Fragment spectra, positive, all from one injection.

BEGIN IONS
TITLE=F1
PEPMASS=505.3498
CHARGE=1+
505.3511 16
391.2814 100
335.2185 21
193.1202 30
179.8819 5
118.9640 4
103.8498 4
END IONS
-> Formula candidates: C28H50NaO6+ (score 0.24, explains 76%). tR 510 s.

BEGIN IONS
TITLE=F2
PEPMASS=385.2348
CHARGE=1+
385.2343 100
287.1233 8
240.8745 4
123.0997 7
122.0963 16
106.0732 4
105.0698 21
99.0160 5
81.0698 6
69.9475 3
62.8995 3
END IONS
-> Best ion formula, uncertain: C22H34NaO4+. This scan alone may not settle the call. tR 512 s.

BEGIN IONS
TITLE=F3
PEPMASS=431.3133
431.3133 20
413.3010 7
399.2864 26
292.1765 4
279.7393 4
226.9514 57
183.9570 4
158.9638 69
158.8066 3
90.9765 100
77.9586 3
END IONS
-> Composition C25H44NaO4+; not identified further. Another ion of the same compound would help confirm this. Some main peaks are unassigned, so the spectrum may be mixed. tR 514 s.

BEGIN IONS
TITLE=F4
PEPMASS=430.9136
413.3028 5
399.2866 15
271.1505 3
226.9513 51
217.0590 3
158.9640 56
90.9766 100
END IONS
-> Probably not a sample metabolite as such: salt cluster ion, C6H6O12Na7+. tR 514 s.

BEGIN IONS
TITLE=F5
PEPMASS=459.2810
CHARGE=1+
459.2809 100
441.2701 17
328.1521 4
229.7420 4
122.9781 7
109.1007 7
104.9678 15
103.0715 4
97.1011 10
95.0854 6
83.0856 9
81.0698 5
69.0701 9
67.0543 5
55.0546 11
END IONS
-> Precursor loses H2O to 441.2701. By mass alone: 109.1007 C8H13+, 97.1011 C7H13+, 95.0854 C7H11+, 83.0856 C6H11+, 81.0698 C6H9+, 69.0701 C5H9+, 67.0543 C5H7+, 55.0546 C4H7+. tR 517 s.

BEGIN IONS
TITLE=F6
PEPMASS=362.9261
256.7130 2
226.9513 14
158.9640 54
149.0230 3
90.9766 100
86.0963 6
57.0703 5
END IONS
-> Probably not a sample metabolite as such: salt cluster ion, C5H5O10Na6+. tR 517 s.

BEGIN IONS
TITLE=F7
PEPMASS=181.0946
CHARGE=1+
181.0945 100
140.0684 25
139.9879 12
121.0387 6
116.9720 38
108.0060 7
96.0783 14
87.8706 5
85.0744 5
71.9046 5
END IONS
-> Best ion formula, uncertain: C7H14N2NaO2+. tR 518 s.

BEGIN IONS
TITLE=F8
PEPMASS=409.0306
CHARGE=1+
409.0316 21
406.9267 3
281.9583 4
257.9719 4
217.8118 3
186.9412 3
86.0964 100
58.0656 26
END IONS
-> By mass alone: 86.0964 C5H12N+, 58.0656 C3H8N+. Often a marker: 86.0964 (leucine or isoleucine immonium); isomers are possible. Formula candidates: C13H15Cl2N4O7+ (score 0.20, explains 85%). tR 521 s.

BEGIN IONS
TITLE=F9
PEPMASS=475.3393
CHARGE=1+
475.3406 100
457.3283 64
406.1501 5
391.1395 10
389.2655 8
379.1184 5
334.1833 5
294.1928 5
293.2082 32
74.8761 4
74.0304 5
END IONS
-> Precursor loses H2O to 457.3283. tR 522 s.

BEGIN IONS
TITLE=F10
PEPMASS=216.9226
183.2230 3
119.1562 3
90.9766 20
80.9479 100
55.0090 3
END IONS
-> Reads as inorganic or metal-containing ion. tR 523 s.

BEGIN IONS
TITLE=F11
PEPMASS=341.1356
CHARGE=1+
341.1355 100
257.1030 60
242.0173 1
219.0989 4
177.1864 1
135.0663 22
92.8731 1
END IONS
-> Ion C16H17N6O3+, likely [M+H]+ of C16H16N6O3; structure open. tR 526 s.
Candidates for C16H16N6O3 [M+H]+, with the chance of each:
clathridimine, CN1C(=N)NC(=Nc2nc(Cc3ccc4c(c3)OCO4)cn2C)C1=O, p=0.13
Cc1noc(CNc2ncc(Cc3ccc4c(c3)OCO4)c(N)n2)n1 (in silico), p=0.05
not listed, p=0.82
Assigned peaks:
m/z 135.0663 C6H7N4+
m/z 219.0989 C9H11N6O+
m/z 257.1030 C13H13N4O2+
m/z 341.1355 precursor

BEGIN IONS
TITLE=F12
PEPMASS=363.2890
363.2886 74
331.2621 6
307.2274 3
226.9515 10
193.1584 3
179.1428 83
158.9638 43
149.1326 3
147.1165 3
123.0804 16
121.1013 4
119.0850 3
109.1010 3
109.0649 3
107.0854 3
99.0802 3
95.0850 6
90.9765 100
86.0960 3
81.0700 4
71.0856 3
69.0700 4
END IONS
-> Composition C23H39O3+; not identified further. This scan alone may not settle the call. tR 534 s.

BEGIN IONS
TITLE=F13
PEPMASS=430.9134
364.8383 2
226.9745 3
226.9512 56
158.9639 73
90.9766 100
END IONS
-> Probably not a sample metabolite as such: salt cluster ion, C6H6O12Na7+. tR 537 s.

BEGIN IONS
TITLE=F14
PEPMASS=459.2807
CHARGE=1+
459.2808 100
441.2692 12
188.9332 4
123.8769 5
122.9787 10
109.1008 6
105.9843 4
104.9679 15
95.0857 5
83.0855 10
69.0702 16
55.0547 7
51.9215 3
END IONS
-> Precursor loses H2O to 441.2692. By mass alone: 109.1008 C8H13+, 95.0857 C7H11+, 83.0855 C6H11+, 69.0702 C5H9+. tR 539 s.

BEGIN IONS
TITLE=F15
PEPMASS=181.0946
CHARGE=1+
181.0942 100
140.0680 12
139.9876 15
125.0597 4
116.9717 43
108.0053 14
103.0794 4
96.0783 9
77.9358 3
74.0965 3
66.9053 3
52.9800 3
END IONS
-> Best ion formula, uncertain: C7H14N2NaO2+. tR 540 s.

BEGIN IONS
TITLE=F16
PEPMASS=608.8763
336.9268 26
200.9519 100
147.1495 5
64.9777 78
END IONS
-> Reads as inorganic or metal-containing ion. tR 541 s.

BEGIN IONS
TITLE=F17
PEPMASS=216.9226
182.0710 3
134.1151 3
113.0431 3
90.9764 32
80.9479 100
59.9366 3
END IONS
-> Reads as inorganic or metal-containing ion. tR 546 s.

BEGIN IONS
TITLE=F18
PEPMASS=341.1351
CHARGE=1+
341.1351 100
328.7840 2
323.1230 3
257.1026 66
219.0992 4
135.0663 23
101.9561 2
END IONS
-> Ion C16H17N6O3+, likely [M+H]+ of C16H16N6O3; structure open. tR 548 s.
Candidates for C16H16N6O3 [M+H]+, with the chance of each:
clathridimine, CN1C(=N)NC(=Nc2nc(Cc3ccc4c(c3)OCO4)cn2C)C1=O, p=0.13
Cc1noc(CNc2ncc(Cc3ccc4c(c3)OCO4)c(N)n2)n1 (in silico), p=0.05
not listed, p=0.82
Assigned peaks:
m/z 135.0663 C6H7N4+
m/z 219.0992 C9H11N6O+
m/z 257.1026 C13H13N4O2+
m/z 341.1351 precursor

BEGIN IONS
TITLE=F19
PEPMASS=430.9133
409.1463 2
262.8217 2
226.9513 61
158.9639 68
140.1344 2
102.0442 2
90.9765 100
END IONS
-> Probably not a sample metabolite as such: salt cluster ion, C6H6O12Na7+. tR 559 s.

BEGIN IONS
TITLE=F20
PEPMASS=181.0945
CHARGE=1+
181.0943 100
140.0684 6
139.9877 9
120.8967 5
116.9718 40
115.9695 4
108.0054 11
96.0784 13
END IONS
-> Best ion formula, uncertain: C7H14N2NaO2+. tR 562 s.

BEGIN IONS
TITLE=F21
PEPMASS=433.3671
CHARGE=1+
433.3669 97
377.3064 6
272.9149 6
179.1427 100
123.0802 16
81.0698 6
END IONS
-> Best ion formula, uncertain: C28H49O3+. tR 567 s.
Assigned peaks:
m/z 81.0698 C6H9+
m/z 123.0802 C8H11O+
m/z 179.1427 C12H19O+
m/z 433.3669 precursor

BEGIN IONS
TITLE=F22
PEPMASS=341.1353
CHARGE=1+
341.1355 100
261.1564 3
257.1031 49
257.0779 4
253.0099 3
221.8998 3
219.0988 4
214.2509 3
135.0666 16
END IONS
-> Ion C16H17N6O3+, likely [M+H]+ of C16H16N6O3; structure open. tR 570 s.
Candidates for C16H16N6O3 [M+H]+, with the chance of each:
clathridimine, CN1C(=N)NC(=Nc2nc(Cc3ccc4c(c3)OCO4)cn2C)C1=O, p=0.13
Cc1noc(CNc2ncc(Cc3ccc4c(c3)OCO4)c(N)n2)n1 (in silico), p=0.05
not listed, p=0.82
Assigned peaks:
m/z 135.0666 C6H7N4+
m/z 219.0988 C9H11N6O+
m/z 257.0779 C11H9N6O2+
m/z 257.1031 C13H13N4O2+
m/z 341.1355 precursor

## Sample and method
Source given for the study: environmental samples
MS platform: Q Exactive
Sample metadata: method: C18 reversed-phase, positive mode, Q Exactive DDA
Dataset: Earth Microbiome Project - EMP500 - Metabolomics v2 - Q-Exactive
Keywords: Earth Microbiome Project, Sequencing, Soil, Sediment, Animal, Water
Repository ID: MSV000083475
